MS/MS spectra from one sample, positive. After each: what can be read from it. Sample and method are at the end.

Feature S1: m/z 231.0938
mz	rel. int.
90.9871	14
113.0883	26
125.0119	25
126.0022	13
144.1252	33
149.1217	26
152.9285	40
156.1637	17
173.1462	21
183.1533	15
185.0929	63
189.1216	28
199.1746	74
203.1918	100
Best ion formula, uncertain: C14H16OP+. The call may need more than this one scan. Some main peaks are unassigned, so the spectrum may be mixed. It comes off at 3.1 min.

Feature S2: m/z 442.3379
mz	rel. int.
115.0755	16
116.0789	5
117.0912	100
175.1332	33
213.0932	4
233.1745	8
Likely PPG (7), CC(O)COC(C)COC(C)COC(C)COC(C)COC(C)COC(C)CO (C21H44O8, [M+NH4]+). It comes off at 3.2 min.
Possible structures for C21H44O8 [M+NH4]+ (probability): PPG (7), CC(O)COC(C)COC(C)COC(C)COC(C)COC(C)COC(C)CO: 0.74; CC(O)COCC(C)OCC(C)OCC(C)OCC(C)OCC(C)OCC(C)O: 0.04; something else: 0.22
Peaks: 115.0755 = C6H11O2+; 117.0912 = C6H13O2+; 175.1332 = C9H19O3+; 233.1745 = C12H25O4+

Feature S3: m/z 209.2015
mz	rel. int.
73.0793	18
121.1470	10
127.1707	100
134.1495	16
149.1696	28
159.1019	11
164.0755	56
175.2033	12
Best ion formula, uncertain: C13H25N2+. This scan alone may not settle the call. Some main peaks are unassigned, so the spectrum may be mixed. It comes off at 3.3 min.

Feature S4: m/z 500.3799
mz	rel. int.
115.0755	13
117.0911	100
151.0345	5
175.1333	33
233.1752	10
Likely PPG (8), CC(O)COC(C)COC(C)COC(C)COC(C)COC(C)COC(C)COC(C)CO (C24H50O9, [M+NH4]+). It comes off at 3.3 min.
Possible structures for C24H50O9 [M+NH4]+ (probability): PPG (8), CC(O)COC(C)COC(C)COC(C)COC(C)COC(C)COC(C)COC(C)CO: 0.77; OCCCOCCCOCCCOCCCOCCCOCCCOCCCOCCCO: 0.05; CC(O)COC(C)COC(C)COC(C)COCC(C)OCC(C)OCC(C)OCC(C)O: 0.04; something else: 0.14
Peaks: 115.0755 = C6H11O2+; 117.0911 = C6H13O2+; 175.1333 = C9H19O3+; 233.1752 = C12H25O4+

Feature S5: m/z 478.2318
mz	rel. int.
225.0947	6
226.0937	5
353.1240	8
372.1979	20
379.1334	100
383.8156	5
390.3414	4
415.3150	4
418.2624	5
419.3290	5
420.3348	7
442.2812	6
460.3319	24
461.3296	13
Composition C25H33N3NaO5+; not identified further. This ion alone may not settle the call. Some main peaks are unassigned, so the spectrum may be mixed. It comes off at 3.4 min.

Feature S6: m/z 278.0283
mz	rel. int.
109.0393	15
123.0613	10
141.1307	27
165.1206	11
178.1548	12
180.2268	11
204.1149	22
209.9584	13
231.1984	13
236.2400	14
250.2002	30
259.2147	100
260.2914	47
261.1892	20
Composition C11H13NNaO2S2+; not identified further. This ion alone may not settle the call. Some main peaks are unassigned, so the spectrum may be mixed. It comes off at 3.5 min.

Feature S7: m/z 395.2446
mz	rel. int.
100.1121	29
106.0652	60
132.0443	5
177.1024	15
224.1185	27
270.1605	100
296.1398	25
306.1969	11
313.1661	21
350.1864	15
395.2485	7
Mass differences fit C2H7N to 350.1864. Formula candidates: C23H31N4O2+ (score 0.85, explains 100%). If right, neutral C23H30N4O2, [M+H]+. If C23H31N4O2+: main product ions: 350.1864 C21H24N3O2+, 313.1661 C17H21N4O2+, 306.1969 C20H24N3+, 296.1398 C17H18N3O2+, 270.1605 C16H20N3O+, 224.1185 C14H14N3+, 177.1024 C10H13N2O+, 132.0443 C8H6NO+, 106.0652 C7H8N+, 100.1121 C6H14N+. It comes off at 3.5 min.

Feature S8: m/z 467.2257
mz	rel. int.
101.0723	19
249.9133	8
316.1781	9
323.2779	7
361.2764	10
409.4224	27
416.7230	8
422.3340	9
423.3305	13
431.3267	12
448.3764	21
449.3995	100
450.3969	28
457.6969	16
Best ion formula, uncertain: C22H36NaO9+. This ion alone may not settle the call. Some main peaks are unassigned, so the spectrum may be mixed. It comes off at 3.5 min.

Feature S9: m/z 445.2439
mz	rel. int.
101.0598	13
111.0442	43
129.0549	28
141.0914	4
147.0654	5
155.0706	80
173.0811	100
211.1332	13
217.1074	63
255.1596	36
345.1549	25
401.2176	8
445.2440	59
Best ion formula, uncertain: C22H37O9+. This ion alone may not settle the call. It comes off at 3.6 min.
Peaks: 101.0598 = C5H9O2+; 111.0442 = C6H7O2+; 129.0549 = C6H9O3+; 141.0914 = C8H13O2+; 147.0654 = C6H11O4+; 155.0706 = C8H11O3+; 173.0811 = C8H13O4+; 211.1332 = C12H19O3+; 217.1074 = C10H17O5+; 255.1596 = C14H23O4+; 345.1549 = C16H25O8+; 401.2176 = C20H33O8+ (loss of C2H4O); 445.2440 = C22H37O9+ precursor

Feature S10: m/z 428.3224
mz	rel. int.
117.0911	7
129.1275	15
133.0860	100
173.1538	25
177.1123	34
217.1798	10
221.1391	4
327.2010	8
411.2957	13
Tentatively CCCCCCOCCOCCOCCOCCOCCOCCOCCO (C20H42O8, [M+NH4]+). It comes off at 3.6 min.
Possible structures for C20H42O8 [M+NH4]+ (probability): CCCCCCOCCOCCOCCOCCOCCOCCOCCO: 0.51; CCC(C)CCOCCOCCOCCOCCOCCOCCOCCO: 0.10; CC(C)(C)CCOCCOCCOCCOCCOCCOCCOCCO: 0.06; CCCC(C)COCCOCCOCCOCCOCCOCCOCCO: 0.03; something else: 0.30
Peaks: 117.0911 = C6H13O2+; 129.1275 = C8H17O+; 133.0860 = C6H13O3+; 173.1538 = C10H21O2+; 177.1123 = C8H17O4+; 217.1798 = C12H25O3+; 221.1391 = C10H21O5+; 327.2010 = C14H31O8+; 411.2957 = C20H43O8+ (loss of NH3)

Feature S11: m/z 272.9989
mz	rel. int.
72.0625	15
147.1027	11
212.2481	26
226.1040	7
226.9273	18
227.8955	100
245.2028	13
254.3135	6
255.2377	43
Reads as inorganic or metal-containing ion. This scan alone may not settle the call. It comes off at 3.6 min.

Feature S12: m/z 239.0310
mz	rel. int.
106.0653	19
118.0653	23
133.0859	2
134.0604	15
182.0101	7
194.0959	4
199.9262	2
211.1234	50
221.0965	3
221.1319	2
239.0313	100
No confident match or formula. It comes off at 3.6 min.

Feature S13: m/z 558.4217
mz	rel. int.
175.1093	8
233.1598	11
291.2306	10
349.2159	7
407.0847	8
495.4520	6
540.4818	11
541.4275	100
Composition C27H60NO10+; not identified further. This scan alone may not settle the call. Some main peaks are unassigned, so the spectrum may be mixed. It comes off at 3.7 min.

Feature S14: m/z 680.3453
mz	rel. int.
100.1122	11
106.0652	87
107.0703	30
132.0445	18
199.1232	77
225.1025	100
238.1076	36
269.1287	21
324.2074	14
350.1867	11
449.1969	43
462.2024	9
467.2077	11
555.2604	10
Likely formula C39H45N5O6 ([M+H]+, ion C39H46N5O6+). It comes off at 3.9 min.
Peaks: 100.1122 = C6H14N+; 106.0652 = C7H8N+; 132.0445 = C8H6NO+; 199.1232 = C13H15N2+; 225.1025 = C14H13N2O+; 238.1076 = C12H16NO4+; 269.1287 = C16H17N2O2+; 324.2074 = C20H26N3O+; 350.1867 = C21H24N3O2+; 462.2024 = C26H28N3O5+; 467.2077 = C28H27N4O3+; 555.2604 = C32H35N4O5+

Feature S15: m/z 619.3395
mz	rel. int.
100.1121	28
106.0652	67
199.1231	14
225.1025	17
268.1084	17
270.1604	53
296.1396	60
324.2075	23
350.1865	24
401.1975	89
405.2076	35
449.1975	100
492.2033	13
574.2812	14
Likely formula C37H42N6O3 ([M+H]+, ion C37H43N6O3+). It comes off at 3.9 min.
Possible structures for C37H42N6O3 [M+H]+ (probability): CCNC(=O)Nc1ccc(Cc2ccc(NC(=O)Nc3ccc(Cc4ccc(NC(=O)NC5CCCCC5)cc4)cc3)cc2)cc1 (in silico): 0.15; something else: 0.85
Peaks: 100.1121 = C6H14N+; 106.0652 = C7H8N+; 199.1231 = C13H15N2+; 225.1025 = C14H13N2O+; 268.1084 = C15H14N3O2+; 270.1604 = C16H20N3O+; 296.1396 = C17H18N3O2+; 324.2075 = C20H26N3O+; 350.1865 = C21H24N3O2+; 401.1975 = C24H25N4O2+; 405.2076 = C27H25N4+; 449.1975 = C28H25N4O2+; 492.2033 = C29H26N5O3+; 574.2812 = C35H36N5O3+ (loss of C2H7N)

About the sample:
Organism or sample type: Homo sapiens
Instrument: LTQ Orbitrap Velos
Time: 48 h
Strain: HEK293T
Treatment: viral protein NSP5 C145A mutant plasmid
Material: cells
Data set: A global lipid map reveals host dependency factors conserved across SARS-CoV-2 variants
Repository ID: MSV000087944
